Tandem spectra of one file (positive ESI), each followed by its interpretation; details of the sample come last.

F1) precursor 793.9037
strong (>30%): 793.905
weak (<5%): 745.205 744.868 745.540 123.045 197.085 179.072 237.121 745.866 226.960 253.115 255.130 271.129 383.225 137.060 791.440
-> Small ions: 137.060 C8H9O2+, 123.045 C7H7O2+. Eluted at 700 s.

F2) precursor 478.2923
strong (>30%): 306.278 [C20H36NO+]
medium (5-30%): 307.281
weak (<5%): 149.096 [C10H13O+]
-> Tentatively GP-NAE 18:2, CCCCCC=CCC=CCCCCCCCC(=O)NCCOP(=O)(O)OCC(O)CO or a related isomer (C23H44NO7P, [M+H]+). Class: Glycerophospholipids. (p = 0.56). Eluted at 367 s.
Candidates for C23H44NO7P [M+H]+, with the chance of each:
- GP-NAE 18:2, CCCCCC=CCC=CCCCCCCCC(=O)NCCOP(=O)(O)OCC(O)CO 0.56
- CCCCCC=CCC=CCCCCCCCC(=O)C(CN)OP(=O)(O)OCC(O)CO 0.04
- other 0.40

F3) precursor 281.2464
strong (>30%): 95.085 [C7H11+] 133.100 [C10H13+] 109.100 [C8H13+] 83.086 [C6H11+] 93.070 [C7H9+] 147.116 [C11H15+] 81.069 [C6H9+] 107.085 [C8H11+] 105.069 [C8H9+] 121.102 [C9H13+] 135.115 [C10H15+]
medium (5-30%): 161.132 119.085 [C9H11+] 91.056 97.100 [C7H13+] 79.055 [C6H7+] 97.064 [C6H9O+] 149.131
-> A weak lead: FA 18:1;O, C18H34O3, [M+H-H2O]+. (p = 0.56). Eluted at 404 s.

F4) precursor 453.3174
strong (>30%): 453.318 [C24H46NaO6+ precursor]
medium (5-30%): 115.035 [C3H8NaO3+]
weak (<5%): 123.041 [C5H8NaO2+] 137.056 [C6H10NaO2+] 237.108 [C11H18NaO4+] 209.079 193.082 [C9H14NaO3+] 315.188 251.087 397.264 177.088 [C9H14NaO2+] 181.085 [C10H13O3+] 165.089 [C8H14NaO2+] 451.351 450.351 259.168 361.271 149.097
-> Tentatively Sorbitan stearate, CCCCCCCCCCCCCCCCCC(=O)OCC(O)C1OCC(O)C1O or a related isomer (C24H46O6, [M+Na]+). Class: Fatty Acyls. (p = 0.58). Eluted at 409 s.
Candidates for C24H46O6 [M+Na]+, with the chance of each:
- Sorbitan stearate, CCCCCCCCCCCCCCCCCC(=O)OCC(O)C1OCC(O)C1O 0.58
- other 0.42

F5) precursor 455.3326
strong (>30%): 455.333 [C24H48NaO6+ precursor]
medium (5-30%): 115.035 [C3H8NaO3+]
weak (<5%): 237.106 149.097 121.102 123.041 [C5H8NaO2+] 165.051 193.080 209.077 161.132 [C12H17+] 221.115 453.246 243.135 207.101 163.071 311.146 137.058 [C8H9O2+] 181.079
-> Tentative composition C24H48NaO6+. This scan alone may not settle the call. (p = 0.77). Eluted at 435 s.

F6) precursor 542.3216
strong (>30%): 146.981 [C2H5NaO4P+] 184.073 483.246 [C23H41NaO7P+] 337.272
medium (5-30%): 542.320 [C26H50NNaO7P+ precursor] 484.251 338.275 86.096 [C5H12N+] 359.253 [C21H36NaO3+]
weak (<5%): 124.998 185.078
-> Likely formula C26H50NO7P ([M+Na]+, ion C26H50NNaO7P+). Class: Glycerophospholipids. (p = 0.85). Eluted at 379 s.

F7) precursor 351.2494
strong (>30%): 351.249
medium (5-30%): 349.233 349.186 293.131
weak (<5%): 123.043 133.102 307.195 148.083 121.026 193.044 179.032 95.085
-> Likely formula C19H36O4 ([M+Na]+, ion C19H36NaO4+). Eluted at 389 s.

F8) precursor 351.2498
strong (>30%): 123.043 [C7H7O2+]
medium (5-30%): 351.251 [C21H35O4+ precursor] 333.240 [C21H33O3+] 163.074 [C10H11O2+] 137.059 [C8H9O2+] 305.246 [C20H33O2+]
-> Tentative composition C21H35O4+. This scan alone may not settle the call. (p = 0.72). Eluted at 392 s.

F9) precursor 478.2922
strong (>30%): 306.278 [C20H36NO+]
medium (5-30%): 307.281 149.094 189.127 [C13H17O+]
weak (<5%): 397.269 [C19H42O6P+]
-> Tentatively GP-NAE 18:2, CCCCCC=CCC=CCCCCCCCC(=O)NCCOP(=O)(O)OCC(O)CO or a related isomer (C23H44NO7P, [M+H]+). (p = 0.53). Eluted at 369 s.
Candidates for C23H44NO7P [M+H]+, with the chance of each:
- GP-NAE 18:2, CCCCCC=CCC=CCCCCCCCC(=O)NCCOP(=O)(O)OCC(O)CO 0.53
- CCCCCC=CCC=CCCCCCCCC(=O)C(CN)OP(=O)(O)OCC(O)CO 0.04
- other 0.43

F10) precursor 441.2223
strong (>30%): 441.222 [C24H34NaO6+ precursor]
medium (5-30%): 149.096 [C10H13O+] 165.090 [C10H13O2+]
weak (<5%): 121.102 203.142 [C14H19O+] 123.041 [C5H8NaO2+] 209.074 144.076 181.082 [C8H14NaO3+] 197.079 [C10H13O4+] 177.090 [C11H13O2+] 223.093 [C10H16NaO4+] 237.113 [C13H17O4+] 166.092 137.094 [C7H14NaO+] 133.100 [C10H13+] 439.229 173.131 [C13H17+]
-> Tentative composition C24H34NaO6+. This scan alone may not settle the call. (p = 0.83). Eluted at 412 s.

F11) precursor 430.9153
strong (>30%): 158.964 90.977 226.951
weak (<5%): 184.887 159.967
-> Likely salt cluster ion: C6H6O12Na7+. (p = 0.84). Eluted at 732 s.

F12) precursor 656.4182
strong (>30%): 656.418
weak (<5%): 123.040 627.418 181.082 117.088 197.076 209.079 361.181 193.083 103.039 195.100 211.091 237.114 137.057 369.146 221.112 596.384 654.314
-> Small ions: 103.039 C4H7O3+. Eluted at 470 s.

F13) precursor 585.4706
strong (>30%): 279.230 [C18H31O2+] 261.220 [C18H29O+] 297.240 [C18H33O3+]
medium (5-30%): 135.116 [C10H15+] 123.041 280.233 235.206 [C16H27O+] 95.085 [C7H11+] 243.209 [C18H27+] 161.131 [C12H17+] 123.115 [C9H15+] 253.213 121.100 [C9H13+] 173.131 [C13H17+] 262.222 217.194 [C16H25+] 237.110 [C13H17O4+] 281.239
-> Tentative composition C34H65O7+. Eluted at 445 s.

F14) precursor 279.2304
strong (>30%): 95.085 [C7H11+] 81.070 [C6H9+] 109.100 [C8H13+] 67.055 [C5H7+]
medium (5-30%): 123.115 93.069 [C7H9+] 79.054 [C6H7+] 121.100 [C9H13+] 147.115 145.100 [C11H13+] 91.053 [C7H7+] 105.069 [C8H9+] 107.084 135.115 [C10H15+] 133.101 [C10H13+] 110.102 137.132 [C10H17+] 149.133
-> Probably FA 18:3, C18H30O2, as [M+H]+. (p = 0.82). Eluted at 458 s.

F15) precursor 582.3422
strong (>30%): 146.059 192.065 174.054 355.263
medium (5-30%): 356.266 147.062 193.068 175.057
weak (<5%): 245.153
-> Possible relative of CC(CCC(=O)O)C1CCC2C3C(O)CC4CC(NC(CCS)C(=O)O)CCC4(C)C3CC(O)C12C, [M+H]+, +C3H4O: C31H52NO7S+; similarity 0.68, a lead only. Eluted at 370 s.

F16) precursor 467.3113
strong (>30%): 467.311 [C28H44NaO4+ precursor]
medium (5-30%): 317.244
weak (<5%): 464.307 318.247 465.286 465.242 123.041 [C5H8NaO2+] 237.108 [C11H18NaO4+] 149.094 [C8H14NaO+] 221.117 [C13H17O3+] 191.108 123.078 [C6H12NaO+] 223.093 [C10H16NaO4+] 151.074 [C9H11O2+] 251.088 109.065 [C7H9O+] 150.100 209.074
-> Likely formula C28H44O4 ([M+Na]+, ion C28H44NaO4+). Class: Prenol lipids. This ion alone may not settle the call. (p = 0.74). Eluted at 429 s.

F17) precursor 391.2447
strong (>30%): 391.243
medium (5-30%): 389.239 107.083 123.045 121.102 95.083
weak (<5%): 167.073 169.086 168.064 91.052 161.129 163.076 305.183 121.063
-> Tentative composition C21H36NaO5+. This scan alone may not settle the call. Eluted at 376 s.

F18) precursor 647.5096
strong (>30%): 279.231 [C18H31O2+]
medium (5-30%): 297.242 [C18H33O3+] 261.219 [C18H29O+] 280.235 298.246 109.100 [C8H13+] 135.115 [C10H15+] 95.086 [C7H11+] 161.134 243.210 [C18H27+]
weak (<5%): 123.116 [C9H15+] 81.070 [C6H9+] 393.263
-> Tentative composition C36H71O9+. This scan alone may not settle the call. (p = 0.74). Eluted at 374 s.
Candidates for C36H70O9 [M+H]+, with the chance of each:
- O=C(O)CCCCCCCC(O)C(O)CCCCCCCCOC(=O)CCCCCCCC(O)C(O)CCCCCCCCO 0.10
- other 0.90

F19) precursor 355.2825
strong (>30%): 95.085 [C7H11+] 263.235 [C18H31O+] 245.224 [C18H29+] 109.100 [C8H13+] 81.070 [C6H9+] 133.100 [C10H13+] 121.101 [C9H13+] 161.131 [C12H17+] 93.069 [C7H9+] 123.116 [C9H15+] 147.116 [C11H15+] 107.086 [C8H11+] 135.116 [C10H15+] 163.146
medium (5-30%): 175.147 [C13H19+] 337.272 [C21H37O3+] 119.085 [C9H11+] 137.131 [C10H17+]
-> Likely formula C21H38O4 ([M+H]+, ion C21H39O4+). (p = 0.95). Eluted at 455 s.

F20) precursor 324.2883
strong (>30%): 95.085 [C7H11+] 81.070 [C6H9+] 109.101 [C8H13+] 306.277 [C20H36NO+] 105.069 [C8H9+] 93.070 [C7H9+] 67.054 [C5H7+]
medium (5-30%): 119.084 [C9H11+] 186.221 [C12H28N+] 91.054 [C7H7+] 121.100 [C9H13+] 107.084 [C8H11+] 79.055 [C6H7+] 123.116 [C9H15+] 307.271 133.099 263.235 [C18H31O+] 83.086 [C6H11+]
-> Likely formula C20H37NO2 ([M+H]+, ion C20H38NO2+). (p = 0.98). Eluted at 433 s.

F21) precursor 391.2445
strong (>30%): 391.244 [C23H35O5+ precursor]
medium (5-30%): 165.054 [C9H9O3+] 133.100 [C10H13+]
weak (<5%): 161.134 187.146 389.193 177.089 [C11H13O2+] 189.164 [C14H21+] 389.259 95.085 [C7H11+] 119.087 121.098 163.112 189.091 [C12H13O2+]
-> Tentative composition C23H35O5+. This scan alone may not settle the call. (p = 0.71). Eluted at 381 s.

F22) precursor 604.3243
strong (>30%): 214.047 [C10H9NNaO3+] 604.323 [C34H47NNaO7+ precursor] 413.266
medium (5-30%): 215.049 414.268
-> Tentative composition C34H47NNaO7+. (p = 0.64). Eluted at 370 s.
Candidates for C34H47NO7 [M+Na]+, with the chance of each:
- CC(CCC(=O)O)C1CCC2C3C(O)CC4CC(OC(=O)CC5C(=O)Nc6ccccc65)CCC4(C)C3CC(O)C12C (in silico) 0.23
- other 0.77

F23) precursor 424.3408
strong (>30%): 424.340 [C25H46NO4+ precursor] 85.028 [C4H5O2+] 149.095 [C10H13O+]
medium (5-30%): 144.101 [C7H14NO2+] 335.187 317.177 133.100 [C10H13+] 95.085 [C7H11+] 189.128 150.099 121.099 353.203 161.129 109.102 145.104 123.118
weak (<5%): 175.110 [C12H15O+] 83.085 [C6H11+]
-> Ion formula C25H46NO4+; adduct and structure open. Class: Fatty Acyls. This scan alone may not settle the call. (p = 0.96). Eluted at 395 s.

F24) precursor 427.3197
strong (>30%): 151.074 [C9H11O2+]
medium (5-30%): 191.104 152.076 165.090 [C10H13O2+] 413.340 147.116 [C11H15+] 163.072 121.101 [C9H13+] 161.130 109.101 [C8H13+] 123.041 205.121 [C13H17O2+] 137.055 135.119 177.090 [C11H13O2+] 201.164 [C15H21+] 237.106 251.197
-> Tentative composition C28H43O3+. Class: Prenol lipids. (p = 0.80). Eluted at 431 s.
Candidates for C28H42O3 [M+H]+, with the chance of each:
- 13'-Hydroxy-gamma-tocotrienol, CC(=CCCC(C)=CCCC(C)=CCCC1(C)CCc2cc(O)c(C)c(C)c2O1)CO 0.13
- other 0.87

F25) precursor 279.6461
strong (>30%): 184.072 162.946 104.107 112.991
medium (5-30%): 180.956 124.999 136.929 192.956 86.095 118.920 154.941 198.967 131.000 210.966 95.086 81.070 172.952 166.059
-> No confident match or formula. Eluted at 385 s.

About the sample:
Sample origin: Mus musculus
Instrument: maXis
Preparation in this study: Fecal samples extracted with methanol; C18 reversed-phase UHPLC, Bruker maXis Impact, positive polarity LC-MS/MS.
Extract: methanol
Material: feces
Method: C18 RP-UHPLC, positive mode, maXis Impact
Study: SEED Mouse Fecal
Tags: mouse, fecal, SEED
Repository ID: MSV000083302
